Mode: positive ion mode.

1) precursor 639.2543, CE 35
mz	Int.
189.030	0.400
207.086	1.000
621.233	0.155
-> Formula candidates: C33H39N2O11+ (55% of fragment height). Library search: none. RT 1996 s.

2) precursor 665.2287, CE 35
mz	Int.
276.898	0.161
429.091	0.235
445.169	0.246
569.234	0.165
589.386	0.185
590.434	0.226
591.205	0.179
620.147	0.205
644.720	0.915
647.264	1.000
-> Tentative composition C28H41O18+. A better scan would help confirm this. Some main peaks are unassigned, so the spectrum may be mixed. RT 2122 s.

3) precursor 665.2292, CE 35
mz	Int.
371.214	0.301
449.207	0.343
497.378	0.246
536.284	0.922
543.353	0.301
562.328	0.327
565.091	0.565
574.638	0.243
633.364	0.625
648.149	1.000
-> Tentative composition C28H41O18+. A better scan would help confirm this. Some main peaks are unassigned, so the spectrum may be mixed. RT 2126 s.

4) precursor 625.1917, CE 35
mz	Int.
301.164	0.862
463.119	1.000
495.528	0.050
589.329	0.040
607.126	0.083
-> Formula candidates: C32H33O13+ (46% of fragment height). The first would be C32H32O13 as [M+H]+. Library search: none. RT 1880 s.

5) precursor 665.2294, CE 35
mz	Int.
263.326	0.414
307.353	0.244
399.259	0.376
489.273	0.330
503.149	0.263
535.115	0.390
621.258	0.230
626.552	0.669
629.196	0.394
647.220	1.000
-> Tentative composition C28H41O18+. A better scan would help confirm this. Some main peaks are unassigned, so the spectrum may be mixed. RT 2117 s.

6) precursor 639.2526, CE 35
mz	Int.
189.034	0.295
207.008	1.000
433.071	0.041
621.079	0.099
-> Formula candidates: C25H43N4O13S+ (57% of fragment height). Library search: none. RT 1999 s.

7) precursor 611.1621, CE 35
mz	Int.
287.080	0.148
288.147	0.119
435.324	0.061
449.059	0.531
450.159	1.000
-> Tentative composition C27H31O16+. A better scan would help confirm this. Some main peaks are unassigned, so the spectrum may be mixed. RT 2156 s.

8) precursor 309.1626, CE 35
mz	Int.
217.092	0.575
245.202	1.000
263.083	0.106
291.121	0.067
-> Formula candidates: C16H25N2O2S+ (69% of fragment height). The first would be C16H24N2O2S as [M+H]+. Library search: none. RT 1949 s.

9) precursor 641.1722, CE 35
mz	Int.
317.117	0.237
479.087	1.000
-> Tentative composition C28H33O17+. A better scan would help confirm this. Some main peaks are unassigned, so the spectrum may be mixed. RT 2177 s.

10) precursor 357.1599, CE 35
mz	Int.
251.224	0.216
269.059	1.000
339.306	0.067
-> Formula candidates: C23H21N2O2+ (47% of fragment height). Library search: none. RT 2100 s.

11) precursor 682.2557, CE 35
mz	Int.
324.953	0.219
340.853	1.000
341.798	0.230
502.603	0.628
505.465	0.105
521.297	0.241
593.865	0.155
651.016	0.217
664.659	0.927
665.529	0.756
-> Tentative composition C28H44NO18+. This ion alone may not settle the call. Some main peaks are unassigned, so the spectrum may be mixed. RT 2120 s.

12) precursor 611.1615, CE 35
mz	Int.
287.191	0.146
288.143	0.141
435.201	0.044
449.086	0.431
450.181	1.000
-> Tentative composition C27H31O16+. A better scan would help confirm this. Some main peaks are unassigned, so the spectrum may be mixed. RT 2154 s.

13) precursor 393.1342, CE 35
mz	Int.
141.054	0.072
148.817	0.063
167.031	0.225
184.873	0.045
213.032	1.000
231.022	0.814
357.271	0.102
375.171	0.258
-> No confident formula. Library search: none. RT 1919 s.

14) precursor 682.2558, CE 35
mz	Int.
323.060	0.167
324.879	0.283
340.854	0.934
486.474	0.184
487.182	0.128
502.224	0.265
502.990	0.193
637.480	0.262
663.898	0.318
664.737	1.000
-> Tentative composition C28H44NO18+. This ion alone may not settle the call. Some main peaks are unassigned, so the spectrum may be mixed. RT 2117 s.

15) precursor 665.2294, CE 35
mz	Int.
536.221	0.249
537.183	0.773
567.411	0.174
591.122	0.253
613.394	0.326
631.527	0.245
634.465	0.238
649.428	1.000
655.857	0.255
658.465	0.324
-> Tentative composition C28H41O18+. A better scan would help confirm this. Some main peaks are unassigned, so the spectrum may be mixed. RT 2121 s.

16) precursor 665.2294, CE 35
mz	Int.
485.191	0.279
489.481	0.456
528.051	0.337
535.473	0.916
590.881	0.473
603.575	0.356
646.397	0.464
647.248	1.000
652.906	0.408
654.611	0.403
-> Tentative composition C28H41O18+. A better scan would help confirm this. Some main peaks are unassigned, so the spectrum may be mixed. RT 2120 s.

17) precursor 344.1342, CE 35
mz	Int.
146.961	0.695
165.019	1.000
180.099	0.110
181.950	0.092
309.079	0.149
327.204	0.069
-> Formula candidates: C12H24N3NaO5P+ (63% of fragment height). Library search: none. RT 2144 s.

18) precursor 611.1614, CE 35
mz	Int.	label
287.107	0.210	C20H15O2+
449.143	1.000	C22H25O10+
-> [M]+ of C27H31O16; a weak lead is Cyanidin-3,5-di-O-glucoside, [O-]c1cc(-c2[o+]c3cc(O)cc(OC4OC(CO)C(O)C(O)C4O)c3cc2OC2OC(CO)C(O)C(O)C2O)ccc1O or something close to it. A better scan would help confirm this. RT 2148 s.
Possible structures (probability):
Cyanidin-3,5-di-O-glucoside, [O-]c1cc(-c2[o+]c3cc(O)cc(OC4OC(CO)C(O)C(O)C4O)c3cc2OC2OC(CO)C(O)C(O)C2O)ccc1O as [M]+ 16%
kaempferol 3,7-di-O-glucoside, O=c1c(OC2OC(CO)C(O)C(O)C2O)c(-c2ccc(O)cc2)oc2cc(OC3OC(CO)C(O)C(O)C3O)cc(O)c12 as [M+H]+ 9%
Luteolin-7,3'-di-O-glucoside, O=c1cc(-c2ccc(O)c(OC3OC(CO)C(O)C(O)C3O)c2)oc2cc(OC3OC(CO)C(O)C(O)C3O)cc(O)c12 as [M+H]+ 4%
not listed 71%

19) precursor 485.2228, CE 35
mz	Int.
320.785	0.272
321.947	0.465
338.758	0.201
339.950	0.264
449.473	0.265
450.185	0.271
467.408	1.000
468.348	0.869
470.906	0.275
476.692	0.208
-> Losses from the precursor: H2O + NH3 to 450.185. No confident formula. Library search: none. RT 2169 s.

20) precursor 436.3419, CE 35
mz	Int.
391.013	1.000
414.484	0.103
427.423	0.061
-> Tentative composition C26H46NO4+. Some main peaks are unassigned, so the spectrum may be mixed. RT 1881 s.

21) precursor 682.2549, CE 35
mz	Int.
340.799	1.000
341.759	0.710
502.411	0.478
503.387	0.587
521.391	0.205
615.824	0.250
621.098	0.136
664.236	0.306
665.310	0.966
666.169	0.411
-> Tentative composition C28H44NO18+. This ion alone may not settle the call. Some main peaks are unassigned, so the spectrum may be mixed. RT 2123 s.

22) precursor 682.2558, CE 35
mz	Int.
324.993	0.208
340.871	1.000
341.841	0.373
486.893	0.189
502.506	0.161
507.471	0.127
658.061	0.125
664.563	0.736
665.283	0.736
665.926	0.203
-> Tentative composition C28H44NO18+. This ion alone may not settle the call. Some main peaks are unassigned, so the spectrum may be mixed. RT 2118 s.

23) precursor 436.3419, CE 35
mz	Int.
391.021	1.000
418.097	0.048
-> Tentative composition C26H46NO4+. Some main peaks are unassigned, so the spectrum may be mixed. RT 1883 s.

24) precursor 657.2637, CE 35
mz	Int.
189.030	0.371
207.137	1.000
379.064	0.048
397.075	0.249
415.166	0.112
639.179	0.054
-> Formula candidates: C25H45N4O14S+ (76% of fragment height). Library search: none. RT 2007 s.

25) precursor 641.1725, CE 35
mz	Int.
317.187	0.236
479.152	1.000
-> Tentative composition C28H33O17+. A better scan would help confirm this. RT 2175 s.

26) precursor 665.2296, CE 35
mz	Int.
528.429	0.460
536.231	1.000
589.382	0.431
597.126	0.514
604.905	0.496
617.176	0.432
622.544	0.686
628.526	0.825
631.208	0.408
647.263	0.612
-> Tentative composition C28H41O18+. A better scan would help confirm this. Some main peaks are unassigned, so the spectrum may be mixed. RT 2129 s.

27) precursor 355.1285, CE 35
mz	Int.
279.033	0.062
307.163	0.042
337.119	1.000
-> Losses from the precursor: H2O to 337.119. Formula candidates: C19H19N2O5+ (45% of fragment height). The first would be C19H18N2O5 as [M+H]+. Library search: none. RT 1851 s.

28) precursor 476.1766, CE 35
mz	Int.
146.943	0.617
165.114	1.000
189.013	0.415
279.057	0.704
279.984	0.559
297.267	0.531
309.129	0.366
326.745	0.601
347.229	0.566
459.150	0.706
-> Losses from the precursor: NH3 to 459.150. No confident formula. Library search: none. RT 2151 s.

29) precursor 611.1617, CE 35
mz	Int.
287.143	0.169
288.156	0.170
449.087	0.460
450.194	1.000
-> Tentative composition C27H31O16+. A better scan would help confirm this. Some main peaks are unassigned, so the spectrum may be mixed. RT 2151 s.

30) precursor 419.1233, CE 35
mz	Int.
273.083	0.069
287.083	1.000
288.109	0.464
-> Formula candidates: C15H23N4O8S+ (90% of fragment height). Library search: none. RT 1943 s.

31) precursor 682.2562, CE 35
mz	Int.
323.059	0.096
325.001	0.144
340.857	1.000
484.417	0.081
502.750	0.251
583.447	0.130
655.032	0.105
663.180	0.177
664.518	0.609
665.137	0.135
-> Tentative composition C28H44NO18+. This ion alone may not settle the call. Some main peaks are unassigned, so the spectrum may be mixed. RT 2115 s.

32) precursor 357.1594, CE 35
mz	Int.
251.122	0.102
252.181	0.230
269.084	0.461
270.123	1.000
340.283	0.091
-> Formula candidates: C15H25N4O4S+ (64% of fragment height). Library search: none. RT 2084 s.

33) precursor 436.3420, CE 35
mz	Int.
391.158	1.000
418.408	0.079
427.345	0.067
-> Tentative composition C26H46NO4+. Some main peaks are unassigned, so the spectrum may be mixed. RT 1946 s.

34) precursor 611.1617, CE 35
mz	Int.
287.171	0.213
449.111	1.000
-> Ion formula C27H31O16+; adduct and structure open. A better scan would help confirm this. RT 2151 s.

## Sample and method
Listed for the study as a whole: Petroselinum crispum, blank sample
Acquired on: LTQ-FT (Thermo Fisher Scientific)
Run details: tissue: root; cultivar: Paramount; treatment: cultivation shelf grown, 15N labeled; organism: Petroselinum crispum
Title: LC-MS analysis of parsley
Repository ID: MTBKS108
